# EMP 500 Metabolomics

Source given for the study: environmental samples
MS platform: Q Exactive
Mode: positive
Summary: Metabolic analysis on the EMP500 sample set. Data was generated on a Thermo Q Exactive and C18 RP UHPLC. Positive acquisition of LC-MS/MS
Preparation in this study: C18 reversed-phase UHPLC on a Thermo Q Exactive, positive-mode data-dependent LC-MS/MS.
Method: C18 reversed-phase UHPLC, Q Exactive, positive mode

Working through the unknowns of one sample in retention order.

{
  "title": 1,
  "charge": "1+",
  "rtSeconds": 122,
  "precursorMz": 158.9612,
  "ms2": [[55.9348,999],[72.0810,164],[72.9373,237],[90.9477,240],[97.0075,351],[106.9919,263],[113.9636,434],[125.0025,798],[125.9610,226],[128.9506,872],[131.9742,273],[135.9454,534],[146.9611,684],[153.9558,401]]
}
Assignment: Likely inorganic or metal-containing ion.

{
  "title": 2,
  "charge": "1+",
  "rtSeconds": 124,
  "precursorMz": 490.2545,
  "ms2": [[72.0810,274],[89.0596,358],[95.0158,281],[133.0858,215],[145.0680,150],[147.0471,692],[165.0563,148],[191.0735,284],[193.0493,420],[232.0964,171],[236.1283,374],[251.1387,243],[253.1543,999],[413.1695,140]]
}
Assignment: Fragments with one fitting formula: 89.0596 C4H9O2+, 72.0810 C4H10N+.

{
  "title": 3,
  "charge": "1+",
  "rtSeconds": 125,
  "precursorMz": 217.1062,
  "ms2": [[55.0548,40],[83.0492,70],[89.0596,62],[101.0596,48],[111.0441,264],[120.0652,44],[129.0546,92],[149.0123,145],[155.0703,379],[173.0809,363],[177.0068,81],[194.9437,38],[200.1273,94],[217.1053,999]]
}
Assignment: Ranked ion formulas (unconfirmed): C10H17O5+ (score 0.87, explains 58%). Top candidate: [M+H]+ of C10H16O5. If C10H17O5+: assigned ions: 173.0809 C8H13O4+, 155.0703 C8H11O3+, 129.0546 C6H9O3+, 111.0441 C6H7O2+, 101.0596 C5H9O2+, 89.0596 C4H9O2+, 83.0492 C5H7O+, 55.0548 C4H7+. Precursor loses C6H10O5 to 55.0548.
